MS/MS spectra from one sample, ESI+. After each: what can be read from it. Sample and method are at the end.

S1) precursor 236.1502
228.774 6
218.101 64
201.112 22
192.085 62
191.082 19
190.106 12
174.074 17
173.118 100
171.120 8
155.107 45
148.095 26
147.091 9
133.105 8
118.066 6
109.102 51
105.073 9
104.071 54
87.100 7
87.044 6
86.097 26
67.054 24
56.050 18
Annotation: The ion is C10H22NO5+. This scan alone may not settle the call. Estimated probability 0.98. Observed at 4.3 min.
Peaks:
  67.054: C5H7+ loss of C5H15NO5
  87.044: C4H7O2+ loss of C6H15NO3
  109.102: C8H13+ loss of C2H9NO5
  155.107: C9H15O2+ loss of CH7NO3
  173.118: C9H17O3+ loss of CH5NO2
  201.112: C10H17O4+ loss of H2O + NH3

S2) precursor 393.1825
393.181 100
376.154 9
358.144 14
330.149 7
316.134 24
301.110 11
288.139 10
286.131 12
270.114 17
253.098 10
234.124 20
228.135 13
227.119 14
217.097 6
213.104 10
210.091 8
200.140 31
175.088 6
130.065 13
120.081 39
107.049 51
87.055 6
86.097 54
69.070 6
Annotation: Low-mass fragments fit 130.065 C9H8N+, 120.081 C8H10N+, 107.049 C7H7O+, 87.055 C3H7N2O+, 86.097 C5H12N+, 69.070 C5H9+. No confident formula. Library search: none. Observed at 4.2 min.

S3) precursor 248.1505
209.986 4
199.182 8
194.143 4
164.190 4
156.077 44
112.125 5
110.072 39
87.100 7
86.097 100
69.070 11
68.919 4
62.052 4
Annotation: Mass differences fit C6H10O5 to 86.097. Low-mass fragments fit 110.072 C5H8N3+, 86.097 C5H12N+, 69.070 C5H9+. No confident formula. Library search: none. Observed at 3.6 min.

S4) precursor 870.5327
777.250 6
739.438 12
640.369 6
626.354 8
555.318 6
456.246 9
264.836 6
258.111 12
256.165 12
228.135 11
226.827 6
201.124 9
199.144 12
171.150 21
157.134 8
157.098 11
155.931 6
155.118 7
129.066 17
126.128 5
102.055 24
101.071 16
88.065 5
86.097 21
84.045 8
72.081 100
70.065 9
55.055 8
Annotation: Low-mass fragments fit 171.150 C9H19N2O+, 157.134 C8H17N2O+, 157.098 C7H13N2O2+, 155.118 C8H15N2O+, 129.066 C5H9N2O2+, 126.128 C8H16N+, 102.055 C4H8NO2+, 101.071 C4H9N2O+, 86.097 C5H12N+, 84.045 C4H6NO+, 72.081 C4H10N+, 70.065 C4H8N+, 55.055 C4H7+. No confident formula. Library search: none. Observed at 4.7 min.

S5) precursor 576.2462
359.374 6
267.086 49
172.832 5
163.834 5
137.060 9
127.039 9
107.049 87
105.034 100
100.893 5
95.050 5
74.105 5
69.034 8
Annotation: Best ion formula, uncertain: C29H38NO11+. Estimated probability 0.69. Observed at 5.2 min.
Peaks:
  69.034: C4H5O+
  95.050: C6H7O+
  105.034: C7H5O+
  107.049: C7H7O+
  127.039: C6H7O3+
  137.060: C8H9O2+
  267.086: C13H15O6+

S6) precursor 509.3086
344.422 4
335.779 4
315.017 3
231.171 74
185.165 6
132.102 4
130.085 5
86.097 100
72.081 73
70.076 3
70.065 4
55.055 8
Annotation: Low-mass fragments fit 86.097 C5H12N+, 72.081 C4H10N+, 55.055 C4H7+. Candidate ion formulas, none certain: C23H45N2O10+ (score 0.39, explains 79%). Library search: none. Observed at 3.3 min.

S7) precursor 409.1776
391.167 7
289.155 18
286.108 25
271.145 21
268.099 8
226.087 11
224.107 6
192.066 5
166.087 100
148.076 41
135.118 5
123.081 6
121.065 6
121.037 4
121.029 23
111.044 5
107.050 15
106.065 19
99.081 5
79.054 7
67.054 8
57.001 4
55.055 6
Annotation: Likely formula C23H24N2O5 ([M+H]+, ion C23H25N2O5+). Estimated probability 0.86. Observed at 5.4 min.
Peaks:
  55.055: C4H7+
  67.054: C5H7+
  79.054: C6H7+
  99.081: C6H11O+
  106.065: C7H8N+
  107.050: C7H7O+
  111.044: C6H7O2+
  121.029: C7H5O2+
  121.065: C8H9O+
  123.081: C8H11O+
  135.118: C10H15+
  148.076: C9H10NO+
  166.087: C9H12NO2+
  192.066: C10H10NO3+
  224.107: C15H14NO+ loss of C8H11NO4
  226.087: C14H12NO2+ loss of C9H13NO3
  271.145: C16H19N2O2+ loss of C7H6O3
  286.108: C16H16NO4+ loss of C7H9NO
  289.155: C16H21N2O3+ loss of C7H4O2
  391.167: C23H23N2O4+ loss of H2O

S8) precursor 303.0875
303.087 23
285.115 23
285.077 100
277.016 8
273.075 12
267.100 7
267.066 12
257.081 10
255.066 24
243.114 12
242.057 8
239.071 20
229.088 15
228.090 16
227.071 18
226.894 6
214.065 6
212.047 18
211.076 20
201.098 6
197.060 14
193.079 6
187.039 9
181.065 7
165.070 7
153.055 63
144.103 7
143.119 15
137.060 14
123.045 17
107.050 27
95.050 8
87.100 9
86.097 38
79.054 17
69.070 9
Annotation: Mass differences fit H2O to 285.077, 2 H2O to 267.066, CH2O2 + H2O to 239.071. Low-mass fragments fit 153.055 C8H9O3+, 144.103 C7H14NO2+, 143.119 C7H15N2O+, 123.045 C7H7O2+, 107.050 C7H7O+, 95.050 C6H7O+, 86.097 C5H12N+, 79.054 C6H7+, 69.070 C5H9+. Candidate ion formulas, none certain: C8H21N2O6P2+ (score 0.25, explains 79%). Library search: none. Observed at 4.0 min.

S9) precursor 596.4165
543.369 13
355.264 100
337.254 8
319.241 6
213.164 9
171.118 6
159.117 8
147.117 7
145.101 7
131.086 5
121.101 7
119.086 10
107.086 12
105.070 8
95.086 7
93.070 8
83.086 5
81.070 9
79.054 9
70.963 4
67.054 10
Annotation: Low-mass fragments fit 159.117 C12H15+, 147.117 C11H15+, 145.101 C11H13+, 131.086 C10H11+, 121.101 C9H13+, 119.086 C9H11+, 107.086 C8H11+, 105.070 C8H9+, 95.086 C7H11+, 93.070 C7H9+, 81.070 C6H9+, 79.054 C6H7+, 67.054 C5H7+. No confident formula. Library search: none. Observed at 7.2 min.

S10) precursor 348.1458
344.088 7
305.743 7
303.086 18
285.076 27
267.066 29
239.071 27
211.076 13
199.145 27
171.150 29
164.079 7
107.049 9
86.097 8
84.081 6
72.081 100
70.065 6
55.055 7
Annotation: Mass differences fit C2H7N to 303.086. Low-mass fragments fit 171.150 C9H19N2O+, 107.049 C7H7O+, 86.097 C5H12N+, 84.081 C5H10N+, 72.081 C4H10N+, 70.065 C4H8N+, 55.055 C4H7+. No confident formula. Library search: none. Observed at 3.6 min.

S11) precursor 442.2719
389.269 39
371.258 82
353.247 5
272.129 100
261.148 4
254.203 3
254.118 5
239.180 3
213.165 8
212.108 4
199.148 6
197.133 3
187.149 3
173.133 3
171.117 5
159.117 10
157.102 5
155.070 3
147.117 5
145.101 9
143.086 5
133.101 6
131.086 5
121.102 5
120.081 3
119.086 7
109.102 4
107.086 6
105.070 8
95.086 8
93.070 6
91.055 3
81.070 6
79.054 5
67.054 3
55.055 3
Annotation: Candidate ion formulas, none certain: C25H36N3O4+ (score 0.56, explains 96%). Top candidate: [M+H]+ of C25H35N3O4. Under C25H36N3O4+: fragment formulas: 371.258 C24H35O3+, 272.129 C16H18NO3+, 261.148 C16H21O3+, 254.118 C16H16NO2+, 213.165 C16H21+, 212.108 C14H14NO+, 199.148 C15H19+, 171.117 C13H15+, 159.117 C12H15+, 157.102 C12H13+, 147.117 C11H15+, 145.101 C11H13+, 143.086 C11H11+, 133.101 C10H13+, 131.086 C10H11+, 121.102 C9H13+, 119.086 C9H11+, 107.086 C8H11+, 105.070 C8H9+, 95.086 C7H11+, 93.070 C7H9+, 81.070 C6H9+, 79.054 C6H7+. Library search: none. Observed at 5.6 min.

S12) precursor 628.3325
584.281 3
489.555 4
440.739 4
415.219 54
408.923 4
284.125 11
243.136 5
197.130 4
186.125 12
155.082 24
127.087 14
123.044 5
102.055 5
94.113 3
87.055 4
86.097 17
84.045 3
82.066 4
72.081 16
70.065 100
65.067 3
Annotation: Likely formula C27H45N7O10 ([M+H]+, ion C27H46N7O10+). Class: Carboxylic acids and derivatives. Estimated probability 0.90. Observed at 3.8 min.
Peaks:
  70.065: C4H8N+
  72.081: C4H10N+
  86.097: C5H12N+
  87.055: C3H7N2O+
  102.055: C4H8NO2+
  123.044: C7H7O2+
  127.087: C6H11N2O+
  155.082: C7H11N2O2+
  186.125: C8H16N3O2+
  243.136: C12H15N6+
  415.219: C18H31N4O7+

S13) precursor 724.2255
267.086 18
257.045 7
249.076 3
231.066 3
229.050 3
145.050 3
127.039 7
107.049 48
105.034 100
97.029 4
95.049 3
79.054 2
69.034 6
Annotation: Candidate ion formulas, none certain: C36H38NO15+ (score 0.52, explains 94%). Under C36H38NO15+: assigned ions: 267.086 C13H15O6+, 257.045 C14H9O5+, 127.039 C6H7O3+, 107.049 C7H7O+, 105.034 C7H5O+, 69.034 C4H5O+. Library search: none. Observed at 5.1 min.

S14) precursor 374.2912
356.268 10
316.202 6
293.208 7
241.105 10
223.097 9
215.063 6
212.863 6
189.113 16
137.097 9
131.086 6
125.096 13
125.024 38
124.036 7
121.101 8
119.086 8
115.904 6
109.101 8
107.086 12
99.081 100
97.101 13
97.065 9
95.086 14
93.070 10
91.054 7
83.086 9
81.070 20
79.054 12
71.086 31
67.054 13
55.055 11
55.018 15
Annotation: Best ion formula, uncertain: C20H40NO5+. Estimated probability 0.69. Observed at 6.0 min.
Peaks:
  55.018: C3H3O+
  55.055: C4H7+
  67.054: C5H7+
  71.086: C5H11+
  79.054: C6H7+
  81.070: C6H9+
  83.086: C6H11+
  91.054: C7H7+
  93.070: C7H9+
  95.086: C7H11+
  97.065: C6H9O+
  97.101: C7H13+
  99.081: C6H11O+
  107.086: C8H11+
  109.101: C8H13+
  119.086: C9H11+
  121.101: C9H13+
  125.024: C6H5O3+
  125.096: C8H13O+
  131.086: C10H11+
  137.097: C9H13O+
  189.113: C9H17O4+ loss of C11H23NO

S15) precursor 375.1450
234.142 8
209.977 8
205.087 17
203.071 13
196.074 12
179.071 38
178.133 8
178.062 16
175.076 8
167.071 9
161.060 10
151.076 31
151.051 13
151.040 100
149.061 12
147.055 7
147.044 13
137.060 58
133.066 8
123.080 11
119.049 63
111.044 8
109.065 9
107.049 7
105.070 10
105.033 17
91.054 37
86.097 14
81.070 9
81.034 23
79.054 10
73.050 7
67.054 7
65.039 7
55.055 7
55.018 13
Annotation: Low-mass fragments fit 167.071 C9H11O3+, 111.044 C6H7O2+, 109.065 C7H9O+, 107.049 C7H7O+, 105.070 C8H9+, 91.054 C7H7+, 86.097 C5H12N+, 81.070 C6H9+, 81.034 C5H5O+, 79.054 C6H7+, 67.054 C5H7+, 65.039 C5H5+, 55.055 C4H7+, 55.018 C3H3O+. No confident formula. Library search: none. Observed at 4.6 min.

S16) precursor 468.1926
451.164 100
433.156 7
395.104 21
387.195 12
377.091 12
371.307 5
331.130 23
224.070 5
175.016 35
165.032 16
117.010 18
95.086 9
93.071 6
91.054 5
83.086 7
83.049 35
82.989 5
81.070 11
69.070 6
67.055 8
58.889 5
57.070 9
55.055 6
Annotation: Low-mass fragments fit 95.086 C7H11+, 93.071 C7H9+, 91.054 C7H7+, 83.086 C6H11+, 83.049 C5H7O+, 81.070 C6H9+, 69.070 C5H9+, 67.055 C5H7+, 57.070 C4H9+, 55.055 C4H7+. Candidate ion formulas, none certain: C19H36NO8P2+ (score 0.20, explains 92%). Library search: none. Observed at 6.4 min.

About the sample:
Species: Mus musculus
Mass spectrometer: Q Exactive
Study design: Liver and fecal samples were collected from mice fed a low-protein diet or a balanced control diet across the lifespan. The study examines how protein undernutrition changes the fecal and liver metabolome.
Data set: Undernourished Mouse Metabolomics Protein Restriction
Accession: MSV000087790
